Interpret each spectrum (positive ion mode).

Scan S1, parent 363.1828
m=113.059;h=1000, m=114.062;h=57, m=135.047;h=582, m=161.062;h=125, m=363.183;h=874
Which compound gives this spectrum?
Small ions: 113.059 C6H9O2+. Ranked ion formulas (unconfirmed): C17H31O6S+, score 0.19. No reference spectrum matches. Eluted at 4.7 min.

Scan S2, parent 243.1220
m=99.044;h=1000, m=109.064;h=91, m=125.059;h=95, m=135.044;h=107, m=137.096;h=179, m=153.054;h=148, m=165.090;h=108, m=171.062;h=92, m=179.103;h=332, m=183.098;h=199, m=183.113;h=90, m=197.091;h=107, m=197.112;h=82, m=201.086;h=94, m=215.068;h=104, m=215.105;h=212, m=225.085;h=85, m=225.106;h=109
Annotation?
Small ions: 165.090 C10H13O2+, 153.054 C8H9O3+, 137.096 C9H13O+, 125.059 C7H9O2+, 109.064 C7H9O+, 99.044 C5H7O2+. Formula: undetermined. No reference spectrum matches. Eluted at 3.7 min.

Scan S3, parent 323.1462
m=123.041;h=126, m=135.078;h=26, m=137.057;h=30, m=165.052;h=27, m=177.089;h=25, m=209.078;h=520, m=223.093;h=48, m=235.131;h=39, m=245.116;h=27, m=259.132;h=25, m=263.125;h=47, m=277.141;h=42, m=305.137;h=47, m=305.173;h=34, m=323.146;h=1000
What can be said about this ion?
C15H24NaO6+; most likely C15H24O6 as [M+Na]+. No structure assigned. Confidence 0.79. Eluted at 5.5 min.
Assigned peaks: 123.041: C5H8NaO2+ | 135.078: C7H12NaO+ | 137.057: C6H10NaO2+ | 165.052: C7H10NaO3+ | 177.089: C11H13O2+ | 209.078: C9H14NaO4+ | 223.093: C10H16NaO4+ | 245.116: C15H17O3+ | 323.146: precursor

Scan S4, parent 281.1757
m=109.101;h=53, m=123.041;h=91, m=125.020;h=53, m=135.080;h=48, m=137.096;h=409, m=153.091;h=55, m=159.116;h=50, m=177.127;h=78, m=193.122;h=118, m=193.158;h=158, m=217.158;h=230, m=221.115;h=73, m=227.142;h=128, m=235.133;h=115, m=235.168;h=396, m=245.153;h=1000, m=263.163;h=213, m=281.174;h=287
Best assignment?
Best ion formula, uncertain: C16H25O4+. Confidence 0.79. Eluted at 6.4 min.
Assigned peaks: 109.101: C8H13+ | 135.080: C9H11O+ | 137.096: C9H13O+ | 153.091: C9H13O2+ | 159.116: C12H15+ | 177.127: C12H17O+ | 193.122: C12H17O2+ | 193.158: C13H21O+ | 217.158: C15H21O+ | 227.142: C16H19O+ | 235.168: C15H23O2+ | 245.153: C16H21O2+ | 263.163: C16H23O3+ | 281.174: precursor

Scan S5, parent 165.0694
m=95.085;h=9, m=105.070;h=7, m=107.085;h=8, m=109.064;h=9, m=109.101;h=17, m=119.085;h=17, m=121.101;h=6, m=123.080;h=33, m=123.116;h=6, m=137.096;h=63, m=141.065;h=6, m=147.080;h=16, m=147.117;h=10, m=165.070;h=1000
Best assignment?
Formula: undetermined. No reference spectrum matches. Eluted at 6.2 min.

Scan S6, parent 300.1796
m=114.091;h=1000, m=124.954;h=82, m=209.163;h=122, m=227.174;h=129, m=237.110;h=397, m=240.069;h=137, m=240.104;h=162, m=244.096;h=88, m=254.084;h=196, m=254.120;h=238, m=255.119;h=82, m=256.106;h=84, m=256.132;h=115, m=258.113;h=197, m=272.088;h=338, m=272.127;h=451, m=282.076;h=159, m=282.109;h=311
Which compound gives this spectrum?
Best ion formula, uncertain: C15H26NO5+. Eluted at 4.2 min.

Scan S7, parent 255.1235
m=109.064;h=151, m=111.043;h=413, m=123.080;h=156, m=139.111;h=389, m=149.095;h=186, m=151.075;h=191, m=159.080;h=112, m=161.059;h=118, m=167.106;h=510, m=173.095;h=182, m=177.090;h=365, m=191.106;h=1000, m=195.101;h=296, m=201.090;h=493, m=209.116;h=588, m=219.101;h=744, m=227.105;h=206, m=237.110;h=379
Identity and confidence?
Precursor loses 2 H2O to 219.101. Small ions: 167.106 C10H15O2+, 151.075 C9H11O2+, 149.095 C10H13O+, 139.111 C9H15O+, 123.080 C8H11O+, 111.043 C6H7O2+, 109.064 C7H9O+. Formula: undetermined. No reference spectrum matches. Eluted at 4.1 min.

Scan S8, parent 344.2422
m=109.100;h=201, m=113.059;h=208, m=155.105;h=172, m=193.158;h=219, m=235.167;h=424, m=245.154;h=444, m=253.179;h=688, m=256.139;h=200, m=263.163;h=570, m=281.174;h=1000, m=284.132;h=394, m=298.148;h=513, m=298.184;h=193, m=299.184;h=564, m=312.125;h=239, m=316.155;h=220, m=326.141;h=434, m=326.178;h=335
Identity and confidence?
Best ion formula, uncertain: C18H34NO5+. Eluted at 6.3 min.

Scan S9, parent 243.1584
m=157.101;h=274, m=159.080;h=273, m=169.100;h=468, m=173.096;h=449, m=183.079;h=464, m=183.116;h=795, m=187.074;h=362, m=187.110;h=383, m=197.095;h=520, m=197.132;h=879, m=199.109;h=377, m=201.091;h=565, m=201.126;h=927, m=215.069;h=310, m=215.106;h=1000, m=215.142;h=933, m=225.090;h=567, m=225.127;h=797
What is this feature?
Formula: undetermined. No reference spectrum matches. Eluted at 6.4 min.

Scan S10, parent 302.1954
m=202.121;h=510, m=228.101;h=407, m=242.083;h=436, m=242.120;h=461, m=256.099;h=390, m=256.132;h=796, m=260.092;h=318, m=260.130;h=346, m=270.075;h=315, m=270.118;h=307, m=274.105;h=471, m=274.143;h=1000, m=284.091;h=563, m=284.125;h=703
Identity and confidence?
Best ion formula, uncertain: C15H28NO5+. Eluted at 4.3 min.

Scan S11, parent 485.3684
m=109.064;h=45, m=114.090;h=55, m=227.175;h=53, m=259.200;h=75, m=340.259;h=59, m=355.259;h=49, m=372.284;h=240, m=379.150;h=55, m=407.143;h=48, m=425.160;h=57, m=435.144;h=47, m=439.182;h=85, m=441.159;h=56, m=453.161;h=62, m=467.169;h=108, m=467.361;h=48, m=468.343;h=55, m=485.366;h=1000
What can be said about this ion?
Ion formula C25H49N4O5+; adduct and structure open. This scan alone may not settle the call. Eluted at 4.2 min.

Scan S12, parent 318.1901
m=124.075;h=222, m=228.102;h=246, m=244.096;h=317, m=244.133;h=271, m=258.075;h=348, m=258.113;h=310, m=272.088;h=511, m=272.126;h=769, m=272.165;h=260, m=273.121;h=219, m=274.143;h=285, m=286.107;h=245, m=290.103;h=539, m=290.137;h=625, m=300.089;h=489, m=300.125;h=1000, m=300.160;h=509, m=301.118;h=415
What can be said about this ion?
Small ions: 124.075 C7H10NO+. Formula: undetermined. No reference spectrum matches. Eluted at 3.2 min.

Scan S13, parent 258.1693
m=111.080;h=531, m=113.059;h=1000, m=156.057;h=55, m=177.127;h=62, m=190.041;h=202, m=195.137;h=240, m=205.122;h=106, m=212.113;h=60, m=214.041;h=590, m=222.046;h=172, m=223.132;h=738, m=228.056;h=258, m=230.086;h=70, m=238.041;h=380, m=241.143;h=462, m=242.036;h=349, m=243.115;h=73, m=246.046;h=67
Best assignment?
Ion formula C13H24NO4+; adduct and structure open. This scan alone may not settle the call. Confidence 0.91. Eluted at 5.7 min.
Assigned peaks: 111.080: C7H11O+ | 113.059: C6H9O2+ | 177.127: C12H17O+ | 195.137: C12H19O2+ | 205.122: C13H17O2+ | 223.132: C13H19O3+ | 241.143: C13H21O4+

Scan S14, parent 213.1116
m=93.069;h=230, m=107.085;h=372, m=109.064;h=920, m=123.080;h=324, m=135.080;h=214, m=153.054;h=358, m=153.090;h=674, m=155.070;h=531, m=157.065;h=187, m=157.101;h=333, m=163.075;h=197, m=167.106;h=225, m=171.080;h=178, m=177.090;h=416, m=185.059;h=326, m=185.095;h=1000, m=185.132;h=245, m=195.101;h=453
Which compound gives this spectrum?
C11H17O4+; most likely C11H16O4 as [M+H]+. No structure assigned. Confidence 0.83. Eluted at 3.5 min.
Assigned peaks: 93.069: C7H9+ | 107.085: C8H11+ | 109.064: C7H9O+ | 123.080: C8H11O+ | 135.080: C9H11O+ | 153.054: C8H9O3+ | 153.090: C9H13O2+ | 155.070: C8H11O3+ | 163.075: C10H11O2+ | 167.106: C10H15O2+ | 177.090: C11H13O2+ | 195.101: C11H15O3+

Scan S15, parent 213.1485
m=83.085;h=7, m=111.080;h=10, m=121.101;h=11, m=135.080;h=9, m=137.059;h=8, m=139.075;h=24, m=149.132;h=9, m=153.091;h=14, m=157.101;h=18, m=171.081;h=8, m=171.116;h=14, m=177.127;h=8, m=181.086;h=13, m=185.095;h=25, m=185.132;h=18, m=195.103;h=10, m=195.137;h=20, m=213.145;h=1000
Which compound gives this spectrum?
Precursor loses H2O to 195.137, 2 H2O to 177.127, CH2O2 + H2O to 149.132. Small ions: 171.116 C13H15+, 153.091 C9H13O2+, 149.132 C11H17+, 139.075 C8H11O2+, 121.101 C9H13+, 111.080 C7H11O+, 83.085 C6H11+. Formula: undetermined. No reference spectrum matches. Eluted at 6.0 min.

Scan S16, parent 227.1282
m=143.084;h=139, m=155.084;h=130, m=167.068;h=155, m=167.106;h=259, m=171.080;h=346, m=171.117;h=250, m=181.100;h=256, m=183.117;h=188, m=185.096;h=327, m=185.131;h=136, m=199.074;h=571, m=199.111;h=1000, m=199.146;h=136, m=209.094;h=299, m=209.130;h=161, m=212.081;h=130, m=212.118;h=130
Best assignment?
Best ion formula, uncertain: C12H19O4+. This scan alone may not settle the call. Eluted at 4.6 min.

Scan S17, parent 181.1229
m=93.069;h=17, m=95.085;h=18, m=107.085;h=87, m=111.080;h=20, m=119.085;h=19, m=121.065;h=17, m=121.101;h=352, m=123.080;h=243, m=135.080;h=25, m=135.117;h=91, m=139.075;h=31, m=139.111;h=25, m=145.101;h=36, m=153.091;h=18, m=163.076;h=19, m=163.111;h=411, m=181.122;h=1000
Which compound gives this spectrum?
Precursor loses H2O to 163.111, CH2O2 to 135.117, C2H4O2 to 121.101. Small ions: 163.111 C11H15O+, 139.111 C9H15O+, 139.075 C8H11O2+, 135.117 C10H15+, 135.080 C9H11O+, 123.080 C8H11O+, 121.101 C9H13+, 107.085 C8H11+. Formula: undetermined. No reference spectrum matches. Eluted at 5.1 min.

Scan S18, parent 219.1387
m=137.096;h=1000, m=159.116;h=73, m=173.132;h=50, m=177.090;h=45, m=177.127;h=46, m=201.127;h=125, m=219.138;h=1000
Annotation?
Precursor loses H2O to 201.127. Small ions: 159.116 C12H15+, 137.096 C9H13O+. Formula: undetermined. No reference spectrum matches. Eluted at 6.1 min.

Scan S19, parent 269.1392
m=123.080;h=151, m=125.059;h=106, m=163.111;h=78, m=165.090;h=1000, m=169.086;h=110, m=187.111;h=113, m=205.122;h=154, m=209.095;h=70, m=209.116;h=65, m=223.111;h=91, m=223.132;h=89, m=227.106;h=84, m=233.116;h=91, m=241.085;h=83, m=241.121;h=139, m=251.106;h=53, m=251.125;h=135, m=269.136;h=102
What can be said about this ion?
Small ions: 169.086 C9H13O3+, 165.090 C10H13O2+, 163.111 C11H15O+, 125.059 C7H9O2+, 123.080 C8H11O+. Formula: undetermined. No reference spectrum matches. Eluted at 4.5 min.

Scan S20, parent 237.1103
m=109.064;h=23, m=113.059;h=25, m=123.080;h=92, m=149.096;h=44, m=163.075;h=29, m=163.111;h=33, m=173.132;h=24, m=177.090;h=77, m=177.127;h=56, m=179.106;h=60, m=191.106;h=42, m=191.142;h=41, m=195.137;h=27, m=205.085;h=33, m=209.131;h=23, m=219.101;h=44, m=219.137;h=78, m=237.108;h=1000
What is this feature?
Best ion formula, uncertain: C11H18NaO4+. Confidence 0.59. Eluted at 5.8 min.
Assigned peaks: 109.064: C7H9O+ | 113.059: C6H9O2+ | 123.080: C8H11O+ | 149.096: C10H13O+ | 163.075: C10H11O2+ | 163.111: C11H15O+ | 177.090: C11H13O2+ | 179.106: C11H15O2+ | 237.108: precursor

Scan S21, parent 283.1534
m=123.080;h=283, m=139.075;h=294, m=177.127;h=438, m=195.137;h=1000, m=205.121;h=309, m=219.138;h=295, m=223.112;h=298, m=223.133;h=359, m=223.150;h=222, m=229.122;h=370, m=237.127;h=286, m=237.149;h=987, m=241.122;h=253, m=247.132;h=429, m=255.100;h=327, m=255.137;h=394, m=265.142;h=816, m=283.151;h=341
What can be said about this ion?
Tentatively artemisinin, CC1CCC2C(C)C(=O)OC3OC4(C)CCC1C32OO4 (C15H22O5, [M+H]+). Confidence 0.56. Eluted at 5.5 min.
Assigned peaks: 123.080: C8H11O+ | 139.075: C8H11O2+ | 177.127: C12H17O+ | 195.137: C12H19O2+ | 205.121: C13H17O2+ | 219.138: C14H19O2+ | 223.133: C13H19O3+ | 229.122: C15H17O2+ | 247.132: C15H19O3+ | 265.142: C15H21O4+ | 283.151: precursor
Ranked candidates for C15H22O5 [M+H]+: artemisinin, CC1CCC2C(C)C(=O)OC3OC4(C)CCC1C32OO4, p=0.56 | CC1CCC2C(C)C(=O)OC2C(C)(C=O)C1CC(=O)O, p=0.04 | other, p=0.40

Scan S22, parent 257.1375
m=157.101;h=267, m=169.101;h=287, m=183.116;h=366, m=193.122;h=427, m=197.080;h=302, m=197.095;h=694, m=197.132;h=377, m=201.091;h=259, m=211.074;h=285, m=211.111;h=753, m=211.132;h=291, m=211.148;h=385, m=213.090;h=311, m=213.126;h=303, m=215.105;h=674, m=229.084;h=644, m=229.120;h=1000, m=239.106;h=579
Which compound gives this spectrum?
Ion formula C13H21O5+; adduct and structure open. Another ion of the same compound would help confirm this. Eluted at 4.5 min.

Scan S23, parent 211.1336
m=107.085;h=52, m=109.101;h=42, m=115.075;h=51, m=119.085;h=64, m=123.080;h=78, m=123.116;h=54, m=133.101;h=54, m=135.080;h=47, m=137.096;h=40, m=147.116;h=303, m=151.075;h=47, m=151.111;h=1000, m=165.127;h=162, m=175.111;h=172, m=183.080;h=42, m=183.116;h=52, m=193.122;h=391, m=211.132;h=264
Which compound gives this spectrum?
Precursor loses H2O to 193.122, 2 H2O to 175.111, C2H4O2 to 151.111, CH2O2 + H2O to 147.116. Small ions: 165.127 C11H17O+, 151.111 C10H15O+, 147.116 C11H15+, 133.101 C10H13+, 123.116 C9H15+, 123.080 C8H11O+, 119.085 C9H11+, 115.075 C6H11O2+, 107.085 C8H11+. Formula: undetermined. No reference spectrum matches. Eluted at 5.7 min.

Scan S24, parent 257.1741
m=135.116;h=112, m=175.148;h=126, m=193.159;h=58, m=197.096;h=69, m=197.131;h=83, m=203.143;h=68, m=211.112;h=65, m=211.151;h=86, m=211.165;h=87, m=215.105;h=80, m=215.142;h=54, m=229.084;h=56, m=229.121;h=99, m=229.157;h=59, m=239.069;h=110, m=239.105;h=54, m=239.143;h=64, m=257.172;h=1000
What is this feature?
C14H25O4+; most likely C14H24O4 as [M+H]+. No structure assigned. Eluted at 6.2 min.

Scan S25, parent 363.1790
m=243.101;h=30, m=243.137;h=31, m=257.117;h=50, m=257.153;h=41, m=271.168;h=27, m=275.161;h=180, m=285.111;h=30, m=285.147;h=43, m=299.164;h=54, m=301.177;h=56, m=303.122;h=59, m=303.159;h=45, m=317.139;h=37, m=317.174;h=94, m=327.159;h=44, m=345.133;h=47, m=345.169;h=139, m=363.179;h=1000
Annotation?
C20H27O6+; most likely C20H26O6 as [M+H]+. No structure assigned. Confidence 0.92. Eluted at 5.9 min.
Assigned peaks: 243.101: C15H15O3+ | 243.137: C16H19O2+ | 257.117: C16H17O3+ | 257.153: C17H21O2+ | 271.168: C18H23O2+ | 285.111: C17H17O4+ | 285.147: C18H21O3+ | 299.164: C19H23O3+ | 303.122: C17H19O5+ | 303.159: C18H23O4+ | 317.174: C19H25O4+ | 345.169: C20H25O5+ | 363.179: precursor

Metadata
Source given for the study: environmental samples
Acquired on: Q Exactive
Setting: GOSHIP cruise, Pacific, deep water (>500 m)
Material: deep seawater dissolved organic matter
Study: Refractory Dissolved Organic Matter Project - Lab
